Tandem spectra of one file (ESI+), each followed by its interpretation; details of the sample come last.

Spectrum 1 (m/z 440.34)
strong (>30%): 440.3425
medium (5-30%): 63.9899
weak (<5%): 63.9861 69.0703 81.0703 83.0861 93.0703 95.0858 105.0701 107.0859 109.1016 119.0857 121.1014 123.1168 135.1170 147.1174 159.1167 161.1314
Low-mass fragments fit 159.1167 C12H15+, 147.1174 C11H15+, 135.1170 C10H15+, 123.1168 C9H15+, 119.0857 C9H11+, 109.1016 C8H13+, 107.0859 C8H11+, 105.0701 C8H9+, 95.0858 C7H11+, 93.0703 C7H9+, 83.0861 C6H11+, 81.0703 C6H9+, 69.0703 C5H9+. No confident formula. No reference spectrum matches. Retention time: 501 s.

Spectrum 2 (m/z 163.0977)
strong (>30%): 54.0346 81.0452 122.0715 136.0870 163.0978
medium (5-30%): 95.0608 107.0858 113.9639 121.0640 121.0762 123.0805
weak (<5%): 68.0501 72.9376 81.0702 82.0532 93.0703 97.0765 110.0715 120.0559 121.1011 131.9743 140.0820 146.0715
Low-mass fragments fit 136.0870 C7H10N3+, 123.0805 C8H11O+, 122.0715 C6H8N3+, 121.0762 C7H9N2+, 107.0858 C8H11+, 95.0608 C5H7N2+, 81.0452 C4H5N2+. No confident formula. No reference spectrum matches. Retention time: 502 s.

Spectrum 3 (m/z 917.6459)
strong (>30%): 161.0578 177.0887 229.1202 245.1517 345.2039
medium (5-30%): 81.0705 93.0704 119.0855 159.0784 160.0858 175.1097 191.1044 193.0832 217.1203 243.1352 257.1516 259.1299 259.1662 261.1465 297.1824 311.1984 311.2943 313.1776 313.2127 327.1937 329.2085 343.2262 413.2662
Low-mass fragments fit 119.0855 C9H11+, 93.0704 C7H9+, 81.0705 C6H9+. No confident formula. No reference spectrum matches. Retention time: 502 s.

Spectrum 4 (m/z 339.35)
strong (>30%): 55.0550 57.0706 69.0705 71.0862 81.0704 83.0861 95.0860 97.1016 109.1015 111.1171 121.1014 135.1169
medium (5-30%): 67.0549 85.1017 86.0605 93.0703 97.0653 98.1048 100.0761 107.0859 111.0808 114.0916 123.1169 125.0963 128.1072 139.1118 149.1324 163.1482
Low-mass fragments fit 139.1118 C9H15O+, 135.1169 C10H15+, 128.1072 C7H14NO+, 125.0963 C8H13O+, 123.1169 C9H15+, 114.0916 C6H12NO+, 111.1171 C8H15+, 111.0808 C7H11O+, 109.1015 C8H13+, 107.0859 C8H11+, 100.0761 C5H10NO+, 97.1016 C7H13+, 97.0653 C6H9O+, 95.0860 C7H11+, 93.0703 C7H9+, 86.0605 C4H8NO+, 85.1017 C6H13+, 83.0861 C6H11+, 81.0704 C6H9+, 71.0862 C5H11+, 69.0705 C5H9+, 67.0549 C5H7+. No confident formula. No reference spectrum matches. Retention time: 503 s.

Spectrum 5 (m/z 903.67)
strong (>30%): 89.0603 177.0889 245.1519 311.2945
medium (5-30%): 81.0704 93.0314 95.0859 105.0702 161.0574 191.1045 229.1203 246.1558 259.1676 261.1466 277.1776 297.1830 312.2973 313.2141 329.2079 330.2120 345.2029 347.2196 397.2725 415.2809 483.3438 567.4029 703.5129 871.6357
Low-mass fragments fit 105.0702 C8H9+, 95.0859 C7H11+, 89.0603 C4H9O2+, 81.0704 C6H9+. Commonly read as 89.0603 (polyethylene glycol unit), though other structures fit. No confident formula. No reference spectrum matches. Retention time: 504 s.

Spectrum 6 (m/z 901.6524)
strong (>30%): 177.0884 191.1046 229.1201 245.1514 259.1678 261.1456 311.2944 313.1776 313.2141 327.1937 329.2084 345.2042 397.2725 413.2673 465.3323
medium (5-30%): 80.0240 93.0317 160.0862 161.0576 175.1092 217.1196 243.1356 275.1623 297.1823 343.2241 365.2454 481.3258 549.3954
Low-mass fragments fit 80.0240 C3H2N3+. No confident formula. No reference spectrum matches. Retention time: 505 s.

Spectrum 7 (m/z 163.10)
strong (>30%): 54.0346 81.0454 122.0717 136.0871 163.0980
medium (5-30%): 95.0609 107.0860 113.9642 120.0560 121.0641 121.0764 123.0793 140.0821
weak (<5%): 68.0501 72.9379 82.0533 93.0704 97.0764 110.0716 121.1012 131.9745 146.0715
Low-mass fragments fit 122.0717 C6H8N3+, 121.0764 C7H9N2+, 120.0560 C6H6N3+, 107.0860 C8H11+, 95.0609 C5H7N2+, 81.0454 C4H5N2+. No confident formula. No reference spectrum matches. Retention time: 506 s.

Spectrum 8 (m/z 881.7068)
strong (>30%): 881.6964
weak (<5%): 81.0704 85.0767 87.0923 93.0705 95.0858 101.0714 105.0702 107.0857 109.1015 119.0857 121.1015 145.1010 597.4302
Low-mass fragments fit 145.1010 C11H13+, 119.0857 C9H11+, 109.1015 C8H13+, 107.0857 C8H11+, 105.0702 C8H9+, 101.0714 C4H9N2O+, 95.0858 C7H11+, 93.0705 C7H9+, 87.0923 C4H11N2+, 85.0767 C4H9N2+, 81.0704 C6H9+. No confident formula. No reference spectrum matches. Retention time: 507 s.

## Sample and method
Organism: Euphorbiaceae
Mass spectrometer: Q-Exactive Plus
Preparation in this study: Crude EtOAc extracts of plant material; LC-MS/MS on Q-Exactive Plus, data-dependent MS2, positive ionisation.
Setting: New Caledonia
Material: plant crude extract
Extract: ethyl acetate
Method: Q-Exactive Plus, ddMS2, positive mode
Project: New Caledonian Euphorbiaceae part2
